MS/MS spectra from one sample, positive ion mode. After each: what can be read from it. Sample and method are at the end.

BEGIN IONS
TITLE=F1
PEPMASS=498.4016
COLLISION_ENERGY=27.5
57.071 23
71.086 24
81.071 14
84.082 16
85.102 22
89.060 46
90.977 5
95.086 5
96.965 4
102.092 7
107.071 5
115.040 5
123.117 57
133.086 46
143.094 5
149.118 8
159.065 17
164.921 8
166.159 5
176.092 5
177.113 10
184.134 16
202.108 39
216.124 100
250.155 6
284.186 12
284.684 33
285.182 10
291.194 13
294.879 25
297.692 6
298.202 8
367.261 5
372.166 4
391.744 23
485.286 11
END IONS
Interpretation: Best ion formula, uncertain: C25H56NO8+. This spectrum alone may not be enough to confirm it. Estimated probability 0.75. The spectrum may be mixed. Retention time: 2.0 min.
Peak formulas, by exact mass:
57.071: C4H9+
71.086: C5H11+
81.071: C6H9+
85.102: C6H13+
89.060: C4H9O2+
95.086: C7H11+
107.071: C4H11O3+
115.040: C5H7O3+
123.117: C9H15+
133.086: C6H13O3+
149.118: C7H17O3+
159.065: C7H11O4+
166.159: C11H20N+
176.092: C7H14NO4+
177.113: C8H17O4+
184.134: C10H18NO2+
202.108: C9H16NO4+
216.124: C10H18NO4+

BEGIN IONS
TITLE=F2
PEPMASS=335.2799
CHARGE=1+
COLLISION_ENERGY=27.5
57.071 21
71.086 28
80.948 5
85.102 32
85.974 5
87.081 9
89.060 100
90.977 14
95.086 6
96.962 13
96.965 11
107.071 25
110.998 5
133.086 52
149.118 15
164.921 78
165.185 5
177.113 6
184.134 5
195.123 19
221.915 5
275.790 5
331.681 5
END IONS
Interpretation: Tentatively 2-[2-[2-(2-decoxyethoxy)ethoxy]ethoxy]ethanol, CCCCCCCCCCOCCOCCOCCOCCO or a related isomer (C18H38O5, [M+H]+). Estimated probability 0.64. The spectrum may be mixed. Retention time: 2.1 min.
Structure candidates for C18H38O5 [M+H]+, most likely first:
2-[2-[2-(2-decoxyethoxy)ethoxy]ethoxy]ethanol, CCCCCCCCCCOCCOCCOCCOCCO 0.64
other 0.36
Peak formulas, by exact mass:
57.071: C4H9+
71.086: C5H11+
85.102: C6H13+
87.081: C5H11O+
95.086: C7H11+
107.071: C4H11O3+
149.118: C7H17O3+
195.123: C8H19O5+

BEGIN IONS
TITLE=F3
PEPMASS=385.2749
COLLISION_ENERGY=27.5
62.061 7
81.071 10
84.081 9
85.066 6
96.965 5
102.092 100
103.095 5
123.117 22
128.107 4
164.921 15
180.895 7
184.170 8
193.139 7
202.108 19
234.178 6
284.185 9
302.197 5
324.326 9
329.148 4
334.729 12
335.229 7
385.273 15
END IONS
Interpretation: Best ion formula, uncertain: C25H37O3+. This spectrum alone may not be enough to confirm it. Some main peaks are unassigned, so the spectrum may be mixed. The spectrum may be mixed. Retention time: 2.1 min.

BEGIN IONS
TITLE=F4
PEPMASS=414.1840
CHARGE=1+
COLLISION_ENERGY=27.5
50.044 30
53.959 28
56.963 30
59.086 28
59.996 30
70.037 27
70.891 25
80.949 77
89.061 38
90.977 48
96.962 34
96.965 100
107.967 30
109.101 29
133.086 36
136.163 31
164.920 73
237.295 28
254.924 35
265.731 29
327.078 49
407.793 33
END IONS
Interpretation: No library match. No confident formula. Small ions: 133.086 C6H13O3+, 109.101 C8H13+. Retention time: 2.1 min.

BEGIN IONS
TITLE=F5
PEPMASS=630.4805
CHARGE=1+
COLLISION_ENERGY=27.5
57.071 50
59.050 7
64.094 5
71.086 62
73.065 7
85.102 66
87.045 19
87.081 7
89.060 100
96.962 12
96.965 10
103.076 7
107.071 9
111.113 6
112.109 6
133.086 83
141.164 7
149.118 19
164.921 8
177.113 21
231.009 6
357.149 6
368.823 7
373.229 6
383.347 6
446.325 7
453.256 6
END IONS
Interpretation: Tentatively CCCCCCCCCCCOCCOCCOCCOCCOCCOCCOCCOCCOCCOCCO or a related isomer (C31H64O11, [M+NH4]+). Estimated probability 0.57. Retention time: 2.2 min.
Structure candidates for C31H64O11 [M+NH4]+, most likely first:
CCCCCCCCCCCOCCOCCOCCOCCOCCOCCOCCOCCOCCOCCO 0.57
other 0.43
Peak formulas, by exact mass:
57.071: C4H9+
59.050: C3H7O+
71.086: C5H11+
73.065: C4H9O+
85.102: C6H13+
87.045: C4H7O2+
87.081: C5H11O+
89.060: C4H9O2+
103.076: C5H11O2+
107.071: C4H11O3+
133.086: C6H13O3+
141.164: C10H21+
149.118: C7H17O3+
177.113: C8H17O4+

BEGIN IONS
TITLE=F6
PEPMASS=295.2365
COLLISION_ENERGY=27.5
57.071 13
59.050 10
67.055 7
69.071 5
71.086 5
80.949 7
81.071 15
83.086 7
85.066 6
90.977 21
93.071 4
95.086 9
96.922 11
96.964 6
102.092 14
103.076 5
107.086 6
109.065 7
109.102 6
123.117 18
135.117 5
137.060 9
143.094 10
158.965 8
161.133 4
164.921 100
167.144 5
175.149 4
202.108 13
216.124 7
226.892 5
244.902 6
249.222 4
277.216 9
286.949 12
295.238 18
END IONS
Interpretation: Composition C15H32N2NaO2+; not identified further. Another ion of the same compound would help confirm this. Some main peaks are unassigned, so the spectrum may be mixed. The spectrum may be mixed. Retention time: 2.2 min.

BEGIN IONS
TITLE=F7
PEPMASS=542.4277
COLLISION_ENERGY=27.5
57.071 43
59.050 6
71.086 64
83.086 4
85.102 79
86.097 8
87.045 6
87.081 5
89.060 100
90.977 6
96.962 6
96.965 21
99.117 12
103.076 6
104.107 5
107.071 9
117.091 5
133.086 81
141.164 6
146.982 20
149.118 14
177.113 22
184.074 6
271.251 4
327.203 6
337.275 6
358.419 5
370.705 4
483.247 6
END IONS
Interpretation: Tentatively CCCCCCCCCCCOCCOCCOCCOCCOCCOCCOCCOCCO or a related isomer (C27H56O9, [M+NH4]+). Estimated probability 0.57. Retention time: 2.3 min.
Structure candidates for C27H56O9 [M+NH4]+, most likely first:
CCCCCCCCCCCOCCOCCOCCOCCOCCOCCOCCOCCO 0.57
other 0.43
Peak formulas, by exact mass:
57.071: C4H9+
59.050: C3H7O+
71.086: C5H11+
83.086: C6H11+
85.102: C6H13+
87.045: C4H7O2+
87.081: C5H11O+
89.060: C4H9O2+
99.117: C7H15+
103.076: C5H11O2+
107.071: C4H11O3+
117.091: C6H13O2+
133.086: C6H13O3+
141.164: C10H21+
149.118: C7H17O3+
177.113: C8H17O4+
327.203: C14H31O8+

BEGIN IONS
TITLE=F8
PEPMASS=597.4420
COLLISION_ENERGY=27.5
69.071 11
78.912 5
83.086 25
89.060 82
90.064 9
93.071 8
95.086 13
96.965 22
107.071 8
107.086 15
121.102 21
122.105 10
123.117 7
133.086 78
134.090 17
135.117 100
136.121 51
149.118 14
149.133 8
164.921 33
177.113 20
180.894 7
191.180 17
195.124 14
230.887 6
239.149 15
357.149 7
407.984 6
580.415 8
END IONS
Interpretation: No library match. No confident formula. Small ions: 149.133 C11H17+, 149.118 C7H17O3+, 135.117 C10H15+, 133.086 C6H13O3+, 123.117 C9H15+, 121.102 C9H13+, 107.086 C8H11+, 107.071 C4H11O3+, 95.086 C7H11+, 93.071 C7H9+, 89.060 C4H9O2+, 83.086 C6H11+. Retention time: 2.3 min.

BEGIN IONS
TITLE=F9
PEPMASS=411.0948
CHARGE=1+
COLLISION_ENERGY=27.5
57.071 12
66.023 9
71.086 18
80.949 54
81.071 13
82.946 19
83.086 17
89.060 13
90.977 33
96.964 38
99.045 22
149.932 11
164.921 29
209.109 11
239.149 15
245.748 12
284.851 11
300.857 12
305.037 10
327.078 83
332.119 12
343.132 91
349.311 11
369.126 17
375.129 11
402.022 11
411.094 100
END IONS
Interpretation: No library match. No confident formula. Small ions: 99.045 C5H7O2+, 89.060 C4H9O2+, 81.071 C6H9+. Retention time: 2.3 min.

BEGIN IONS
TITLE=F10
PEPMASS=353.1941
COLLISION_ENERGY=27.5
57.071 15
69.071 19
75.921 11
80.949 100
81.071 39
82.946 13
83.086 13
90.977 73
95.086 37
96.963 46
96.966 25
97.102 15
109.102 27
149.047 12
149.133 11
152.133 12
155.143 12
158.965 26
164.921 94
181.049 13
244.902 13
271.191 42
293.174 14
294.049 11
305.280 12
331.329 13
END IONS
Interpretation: Composition C17H30NaO6+; not identified further. Retention time: 2.3 min.

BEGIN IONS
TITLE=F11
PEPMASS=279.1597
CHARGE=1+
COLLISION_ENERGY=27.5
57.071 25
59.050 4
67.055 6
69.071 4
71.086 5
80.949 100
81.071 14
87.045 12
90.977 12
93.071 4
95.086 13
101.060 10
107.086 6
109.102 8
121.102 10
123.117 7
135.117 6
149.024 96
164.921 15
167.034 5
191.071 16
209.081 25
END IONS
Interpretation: Ion C16H23O4+, likely [M+H]+ of C16H22O4; structure open. Likely class: Benzene and substituted derivatives. Estimated probability 0.93. The spectrum may be mixed. Retention time: 2.3 min.
Structure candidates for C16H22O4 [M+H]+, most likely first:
2-O-pentan-2-yl 1-O-propyl benzene-1,2-dicarboxylate, CCCOC(=O)c1ccccc1C(=O)OC(C)CCC 0.05
Dibutyl phthalate, CCCCOC(=O)c1ccccc1C(=O)OCCCC 0.04
Diisobutyl phthalate, CC(C)COC(=O)c1ccccc1C(=O)OCC(C)C 0.03
other 0.88
Peak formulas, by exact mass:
57.071: C4H9+
59.050: C3H7O+
67.055: C5H7+
69.071: C5H9+
71.086: C5H11+
81.071: C6H9+
87.045: C4H7O2+
93.071: C7H9+
95.086: C7H11+
101.060: C5H9O2+
107.086: C8H11+
109.102: C8H13+
121.102: C9H13+
123.117: C9H15+
135.117: C10H15+
149.024: C8H5O3+
167.034: C8H7O4+
191.071: C11H11O3+
209.081: C11H13O4+

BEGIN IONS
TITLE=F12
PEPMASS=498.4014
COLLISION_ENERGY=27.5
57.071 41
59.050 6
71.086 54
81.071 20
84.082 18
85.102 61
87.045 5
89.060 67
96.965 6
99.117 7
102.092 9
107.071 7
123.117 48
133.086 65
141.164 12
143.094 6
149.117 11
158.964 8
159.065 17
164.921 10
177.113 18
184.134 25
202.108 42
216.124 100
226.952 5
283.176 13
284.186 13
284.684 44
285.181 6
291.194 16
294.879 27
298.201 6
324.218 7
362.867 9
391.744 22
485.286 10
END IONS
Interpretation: Best ion formula, uncertain: C25H56NO8+. Estimated probability 0.56. The spectrum may be mixed. Retention time: 2.3 min.
Peak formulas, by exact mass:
57.071: C4H9+
59.050: C3H7O+
71.086: C5H11+
81.071: C6H9+
85.102: C6H13+
87.045: C4H7O2+
89.060: C4H9O2+
99.117: C7H15+
107.071: C4H11O3+
123.117: C9H15+
133.086: C6H13O3+
141.164: C10H21+
149.117: C7H17O3+
159.065: C7H11O4+
177.113: C8H17O4+
184.134: C10H18NO2+
202.108: C9H16NO4+
216.124: C10H18NO4+
283.176: C12H27O7+

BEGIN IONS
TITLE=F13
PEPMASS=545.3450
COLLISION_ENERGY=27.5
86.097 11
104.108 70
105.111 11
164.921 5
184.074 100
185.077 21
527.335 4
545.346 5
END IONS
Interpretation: Probably LPC 20:4, C28H50NO7P, as [M+H]+. What was isolated is the M+1 isotope of that ion. Estimated probability 0.74. Retention time: 2.4 min.

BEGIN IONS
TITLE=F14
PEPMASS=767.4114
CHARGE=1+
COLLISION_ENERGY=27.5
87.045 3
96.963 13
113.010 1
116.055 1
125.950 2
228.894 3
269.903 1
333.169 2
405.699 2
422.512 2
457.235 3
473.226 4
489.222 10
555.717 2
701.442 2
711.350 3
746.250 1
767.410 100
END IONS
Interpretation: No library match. No confident formula. Mass differences fit C4H8 to 711.350. Small ions: 87.045 C4H7O2+. Retention time: 2.4 min.

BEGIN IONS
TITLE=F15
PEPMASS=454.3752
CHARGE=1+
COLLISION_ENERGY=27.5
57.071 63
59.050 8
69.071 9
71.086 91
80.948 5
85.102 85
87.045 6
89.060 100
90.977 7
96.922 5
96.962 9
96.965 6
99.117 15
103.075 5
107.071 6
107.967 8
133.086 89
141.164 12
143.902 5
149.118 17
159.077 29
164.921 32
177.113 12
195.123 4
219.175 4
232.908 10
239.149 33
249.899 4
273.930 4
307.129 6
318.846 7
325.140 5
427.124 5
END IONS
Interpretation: Tentatively CCCCCCCCCCCOCCOCCOCCOCCOCCOCCO or a related isomer (C23H48O7, [M+NH4]+). Estimated probability 0.51. Retention time: 2.4 min.
Peak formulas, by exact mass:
57.071: C4H9+
59.050: C3H7O+
69.071: C5H9+
71.086: C5H11+
85.102: C6H13+
87.045: C4H7O2+
89.060: C4H9O2+
99.117: C7H15+
103.075: C5H11O2+
107.071: C4H11O3+
133.086: C6H13O3+
141.164: C10H21+
149.118: C7H17O3+
177.113: C8H17O4+
195.123: C8H19O5+
219.175: C15H23O+
239.149: C10H23O6+

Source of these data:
Source: Homo sapiens
MS platform: Thermo Q Exactive Orbitrap
Study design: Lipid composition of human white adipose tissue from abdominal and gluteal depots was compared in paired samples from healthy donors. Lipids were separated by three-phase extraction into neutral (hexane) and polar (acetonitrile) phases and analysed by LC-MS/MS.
Sample: material: adipose tissue; clinical group: healthy; extract: acetonitrile phase (polar lipids); extraction phase: ACN; sample source: Abdominal WAT
Project: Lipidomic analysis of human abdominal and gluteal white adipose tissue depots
